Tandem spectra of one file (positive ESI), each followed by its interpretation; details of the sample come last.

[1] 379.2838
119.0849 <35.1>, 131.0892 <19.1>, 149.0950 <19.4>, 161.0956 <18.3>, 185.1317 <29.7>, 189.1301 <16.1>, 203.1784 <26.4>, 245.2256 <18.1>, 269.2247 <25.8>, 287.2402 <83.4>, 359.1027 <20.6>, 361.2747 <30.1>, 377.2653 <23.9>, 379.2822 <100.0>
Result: Best ion formula, uncertain: C23H39O4+. tR 9.7 min.

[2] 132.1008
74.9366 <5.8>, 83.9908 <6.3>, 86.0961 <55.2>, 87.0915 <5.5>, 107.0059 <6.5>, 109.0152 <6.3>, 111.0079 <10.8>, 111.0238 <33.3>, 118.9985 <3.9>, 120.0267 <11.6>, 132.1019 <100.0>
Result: Ion C6H14NO2+, likely [M+H]+ of C6H13NO2; structure open. tR 9.5 min.

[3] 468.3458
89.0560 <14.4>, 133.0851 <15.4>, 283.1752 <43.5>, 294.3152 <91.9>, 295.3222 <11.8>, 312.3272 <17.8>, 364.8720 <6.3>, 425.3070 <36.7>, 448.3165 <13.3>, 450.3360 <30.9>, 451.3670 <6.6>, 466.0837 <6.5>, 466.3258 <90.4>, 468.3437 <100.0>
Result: By mass alone: 133.0851 C6H13O3+. Often a marker: 133.0851 (polyethylene glycol unit); isomers are possible. tR 9.4 min.

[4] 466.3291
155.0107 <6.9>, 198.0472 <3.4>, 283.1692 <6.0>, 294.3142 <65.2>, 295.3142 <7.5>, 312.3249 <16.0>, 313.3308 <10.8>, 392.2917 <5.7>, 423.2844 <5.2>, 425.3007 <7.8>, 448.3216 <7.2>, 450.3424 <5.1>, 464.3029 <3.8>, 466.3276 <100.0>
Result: Tentatively the lipid LPE O-18:1 (C23H48NO6P, [M+H]+). This scan alone may not settle the call. Confidence 0.69. tR 9.4 min.
Assigned peaks: m/z 466.3276 C23H49NO6P+ (precursor); m/z 425.3007 C21H46O6P+; m/z 423.2844 C21H44O6P+; m/z 392.2917 C20H43NO4P+; m/z 312.3249 C20H42NO+; m/z 294.3142 C20H40N+

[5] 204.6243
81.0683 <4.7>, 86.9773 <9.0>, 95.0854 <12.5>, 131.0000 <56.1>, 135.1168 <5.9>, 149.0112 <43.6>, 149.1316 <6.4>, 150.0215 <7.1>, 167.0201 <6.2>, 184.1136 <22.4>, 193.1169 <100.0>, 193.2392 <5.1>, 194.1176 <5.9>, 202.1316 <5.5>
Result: Not annotated. tR 9.6 min.

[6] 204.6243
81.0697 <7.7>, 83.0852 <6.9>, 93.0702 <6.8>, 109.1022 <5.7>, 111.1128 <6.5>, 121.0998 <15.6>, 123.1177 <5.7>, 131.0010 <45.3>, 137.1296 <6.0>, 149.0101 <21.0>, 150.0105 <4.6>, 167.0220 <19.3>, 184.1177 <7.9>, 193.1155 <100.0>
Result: Unknown. tR 9.6 min.

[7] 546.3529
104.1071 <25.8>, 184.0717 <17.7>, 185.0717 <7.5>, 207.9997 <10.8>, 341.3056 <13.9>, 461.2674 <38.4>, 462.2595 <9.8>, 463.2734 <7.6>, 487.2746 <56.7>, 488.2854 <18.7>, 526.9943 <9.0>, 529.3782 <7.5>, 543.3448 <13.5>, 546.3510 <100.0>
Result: Probably LPC 18:0, C26H54NO7P, as [M+Na]+. Confidence 0.83. tR 9.3 min.
Assigned peaks: m/z 546.3510 C26H54NNaO7P+ (precursor); m/z 487.2746 C23H45NaO7P+; m/z 341.3056 C24H39N+•; m/z 104.1071 C5H14NO+

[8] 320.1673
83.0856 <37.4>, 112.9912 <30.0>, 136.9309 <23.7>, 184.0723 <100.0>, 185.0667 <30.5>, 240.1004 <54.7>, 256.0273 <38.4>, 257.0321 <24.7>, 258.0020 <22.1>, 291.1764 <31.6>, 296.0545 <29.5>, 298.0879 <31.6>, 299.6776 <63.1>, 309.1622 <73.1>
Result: By mass alone: 83.0856 C6H11+. tR 9.2 min.

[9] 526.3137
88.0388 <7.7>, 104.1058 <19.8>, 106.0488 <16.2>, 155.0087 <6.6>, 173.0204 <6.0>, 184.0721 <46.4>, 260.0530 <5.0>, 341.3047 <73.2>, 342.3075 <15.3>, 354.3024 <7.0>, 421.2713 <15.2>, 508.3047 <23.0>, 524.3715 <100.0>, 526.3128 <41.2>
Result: Ion formula C24H49NO9P+; adduct and structure open. This scan alone may not settle the call. tR 9.3 min.

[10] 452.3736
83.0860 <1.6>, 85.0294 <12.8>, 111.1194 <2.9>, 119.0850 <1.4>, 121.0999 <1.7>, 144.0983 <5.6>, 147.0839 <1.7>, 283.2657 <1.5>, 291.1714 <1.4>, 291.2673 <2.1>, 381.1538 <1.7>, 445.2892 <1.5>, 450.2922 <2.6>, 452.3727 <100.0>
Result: Ion formula C27H50NO4+; adduct and structure open. This scan alone may not settle the call. tR 9.3 min.

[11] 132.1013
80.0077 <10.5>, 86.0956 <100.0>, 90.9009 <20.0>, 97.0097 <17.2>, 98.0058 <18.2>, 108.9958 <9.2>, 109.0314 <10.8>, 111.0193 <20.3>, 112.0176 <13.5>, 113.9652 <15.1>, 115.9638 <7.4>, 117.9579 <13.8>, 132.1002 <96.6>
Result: Ion formula C6H14NO2+; adduct and structure open. This scan alone may not settle the call. tR 9.4 min.

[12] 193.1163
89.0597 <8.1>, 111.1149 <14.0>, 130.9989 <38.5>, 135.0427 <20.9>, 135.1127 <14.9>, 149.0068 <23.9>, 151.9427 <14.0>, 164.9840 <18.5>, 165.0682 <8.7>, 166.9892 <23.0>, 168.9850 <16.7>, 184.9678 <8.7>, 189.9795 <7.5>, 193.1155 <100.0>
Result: By mass alone: 89.0597 C4H9O2+. Often a marker: 89.0597 (polyethylene glycol unit); isomers are possible. tR 9.6 min.

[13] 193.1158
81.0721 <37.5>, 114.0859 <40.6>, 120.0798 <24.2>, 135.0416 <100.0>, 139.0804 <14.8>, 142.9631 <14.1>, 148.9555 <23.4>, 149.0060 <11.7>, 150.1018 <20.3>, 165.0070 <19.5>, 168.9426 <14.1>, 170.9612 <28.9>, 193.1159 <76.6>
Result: Unknown. tR 9.5 min.

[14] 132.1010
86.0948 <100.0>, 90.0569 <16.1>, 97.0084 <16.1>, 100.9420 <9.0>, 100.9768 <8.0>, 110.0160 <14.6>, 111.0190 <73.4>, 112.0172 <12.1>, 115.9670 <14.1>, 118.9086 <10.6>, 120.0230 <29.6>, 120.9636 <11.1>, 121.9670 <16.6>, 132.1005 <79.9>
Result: Ion formula C6H14NO2+; adduct and structure open. This scan alone may not settle the call. tR 9.5 min.

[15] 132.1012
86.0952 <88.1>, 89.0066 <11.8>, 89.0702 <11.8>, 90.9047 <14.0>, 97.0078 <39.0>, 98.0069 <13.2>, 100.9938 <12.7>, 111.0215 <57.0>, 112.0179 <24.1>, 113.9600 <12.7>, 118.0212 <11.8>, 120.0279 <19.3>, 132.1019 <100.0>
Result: Tentatively Leucine, CC(C)CC(N)C(=O)O or a related isomer (C6H13NO2, [M+H]+). tR 9.5 min.

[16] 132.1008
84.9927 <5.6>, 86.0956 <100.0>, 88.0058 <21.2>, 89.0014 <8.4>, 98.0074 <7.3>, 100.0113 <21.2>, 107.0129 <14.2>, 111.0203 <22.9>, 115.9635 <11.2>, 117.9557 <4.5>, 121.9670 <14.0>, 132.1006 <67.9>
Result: Mass differences fit CH2O2 to 86.0956. By mass alone: 86.0956 C5H12N+. Often a marker: 86.0956 (leucine or isoleucine immonium); isomers are possible. tR 9.7 min.

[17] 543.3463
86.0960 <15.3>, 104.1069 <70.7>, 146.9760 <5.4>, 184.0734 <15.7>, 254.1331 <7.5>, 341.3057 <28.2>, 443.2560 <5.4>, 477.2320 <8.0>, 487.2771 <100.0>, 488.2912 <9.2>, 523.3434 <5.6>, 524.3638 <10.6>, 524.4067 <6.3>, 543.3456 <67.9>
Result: By mass alone: 104.1069 C5H14NO+, 86.0960 C5H12N+. Often a marker: 104.1069 (choline); isomers are possible. tR 9.3 min.

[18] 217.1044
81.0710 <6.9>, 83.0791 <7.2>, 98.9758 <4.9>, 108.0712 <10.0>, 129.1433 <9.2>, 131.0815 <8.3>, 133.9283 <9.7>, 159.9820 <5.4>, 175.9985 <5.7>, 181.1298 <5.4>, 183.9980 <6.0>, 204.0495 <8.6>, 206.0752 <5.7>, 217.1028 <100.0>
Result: Reads as inorganic or metal-containing ion. This scan alone may not settle the call. Confidence 0.78. tR 9.3 min.

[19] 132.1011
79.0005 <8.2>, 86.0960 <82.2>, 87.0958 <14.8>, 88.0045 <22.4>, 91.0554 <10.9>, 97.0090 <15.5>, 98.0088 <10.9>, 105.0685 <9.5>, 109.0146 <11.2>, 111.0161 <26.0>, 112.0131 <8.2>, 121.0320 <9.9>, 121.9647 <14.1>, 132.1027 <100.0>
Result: Mass differences fit CH2O2 to 86.0960. By mass alone: 86.0960 C5H12N+. Often a marker: 86.0960 (leucine or isoleucine immonium); isomers are possible. tR 9.7 min.

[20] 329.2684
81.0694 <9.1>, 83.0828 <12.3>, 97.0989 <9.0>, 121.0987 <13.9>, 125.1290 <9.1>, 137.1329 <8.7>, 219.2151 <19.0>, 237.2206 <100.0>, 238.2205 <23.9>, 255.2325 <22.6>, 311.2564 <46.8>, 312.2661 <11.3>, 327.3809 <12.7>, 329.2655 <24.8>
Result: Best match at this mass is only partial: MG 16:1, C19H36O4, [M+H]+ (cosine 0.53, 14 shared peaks). Candidate ion formulas, none certain: C19H37O4+ (score 0.51, explains 27%). Top candidate: [M+H]+ of C19H36O4. Assuming C19H37O4+: assigned ions: 311.2564 C19H35O3+, 237.2206 C16H29O+, 81.0694 C6H9+. Mass differences fit H2O to 311.2564. tR 9.6 min.

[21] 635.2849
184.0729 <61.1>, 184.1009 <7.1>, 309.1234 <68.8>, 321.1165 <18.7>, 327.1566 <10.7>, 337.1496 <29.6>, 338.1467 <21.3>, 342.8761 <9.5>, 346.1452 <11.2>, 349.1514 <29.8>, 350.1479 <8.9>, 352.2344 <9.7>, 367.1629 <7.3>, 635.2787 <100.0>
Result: No annotation. tR 9.5 min.

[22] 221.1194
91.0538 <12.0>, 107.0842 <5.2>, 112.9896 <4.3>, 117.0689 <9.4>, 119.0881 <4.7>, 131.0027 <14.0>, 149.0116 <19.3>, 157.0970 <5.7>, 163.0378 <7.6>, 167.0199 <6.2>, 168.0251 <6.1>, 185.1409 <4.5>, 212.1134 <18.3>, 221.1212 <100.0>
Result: Mass differences fit HCl to 185.1409. tR 9.7 min.

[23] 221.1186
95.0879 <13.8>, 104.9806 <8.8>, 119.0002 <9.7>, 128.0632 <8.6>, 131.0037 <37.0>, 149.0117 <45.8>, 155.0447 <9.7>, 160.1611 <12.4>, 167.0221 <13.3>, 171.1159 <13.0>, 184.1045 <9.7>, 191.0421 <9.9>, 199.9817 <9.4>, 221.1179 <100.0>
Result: Unassigned. tR 9.7 min.

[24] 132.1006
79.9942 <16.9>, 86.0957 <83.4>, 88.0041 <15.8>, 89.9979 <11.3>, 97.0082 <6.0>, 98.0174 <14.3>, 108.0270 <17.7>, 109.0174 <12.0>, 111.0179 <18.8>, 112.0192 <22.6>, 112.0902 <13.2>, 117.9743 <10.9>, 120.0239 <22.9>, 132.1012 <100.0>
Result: Mass differences fit CH2O2 to 86.0957. By mass alone: 86.0957 C5H12N+. Often a marker: 86.0957 (leucine or isoleucine immonium); isomers are possible. tR 9.7 min.

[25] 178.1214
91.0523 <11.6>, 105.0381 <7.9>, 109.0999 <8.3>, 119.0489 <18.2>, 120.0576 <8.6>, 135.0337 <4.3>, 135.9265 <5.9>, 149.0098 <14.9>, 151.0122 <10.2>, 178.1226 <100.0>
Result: Ion formula C11H16NO+; adduct and structure open. This scan alone may not settle the call. tR 9.3 min.

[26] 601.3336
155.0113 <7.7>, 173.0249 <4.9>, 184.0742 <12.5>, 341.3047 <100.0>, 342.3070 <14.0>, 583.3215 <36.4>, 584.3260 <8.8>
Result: Best ion formula, uncertain: C27H54O12P+. This scan alone may not settle the call. tR 9.4 min.

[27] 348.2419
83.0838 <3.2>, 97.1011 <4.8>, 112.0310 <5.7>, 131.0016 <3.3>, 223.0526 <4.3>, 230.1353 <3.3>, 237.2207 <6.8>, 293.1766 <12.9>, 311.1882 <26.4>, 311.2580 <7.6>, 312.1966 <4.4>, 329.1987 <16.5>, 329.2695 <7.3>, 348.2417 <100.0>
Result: By mass alone: 97.1011 C7H13+. tR 9.6 min.

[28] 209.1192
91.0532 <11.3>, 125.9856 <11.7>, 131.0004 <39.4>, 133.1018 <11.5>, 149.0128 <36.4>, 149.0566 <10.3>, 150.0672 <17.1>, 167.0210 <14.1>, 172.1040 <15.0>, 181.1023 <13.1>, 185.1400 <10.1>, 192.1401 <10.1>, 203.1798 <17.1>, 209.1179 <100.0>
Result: No confident match or formula. tR 9.7 min.

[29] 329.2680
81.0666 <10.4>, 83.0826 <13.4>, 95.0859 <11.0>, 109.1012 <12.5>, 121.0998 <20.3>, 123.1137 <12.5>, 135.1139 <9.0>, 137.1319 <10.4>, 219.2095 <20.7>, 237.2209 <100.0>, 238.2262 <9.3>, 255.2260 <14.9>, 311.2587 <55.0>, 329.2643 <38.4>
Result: Best ion formula, uncertain: C19H37O4+. Another ion of the same compound would help confirm this. Confidence 0.63. tR 9.6 min.
Assigned peaks: m/z 329.2643 C19H37O4+ (precursor); m/z 237.2209 C16H29O+; m/z 219.2095 C16H27+; m/z 137.1319 C10H17+; m/z 121.0998 C9H13+; m/z 109.1012 C8H13+; m/z 95.0859 C7H11+

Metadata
Organism or sample type: Mus musculus
Acquired on: maXis
Study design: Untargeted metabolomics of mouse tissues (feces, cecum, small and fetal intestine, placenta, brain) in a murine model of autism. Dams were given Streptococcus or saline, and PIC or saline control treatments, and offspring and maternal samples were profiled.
Project: CalTech murine model autism study
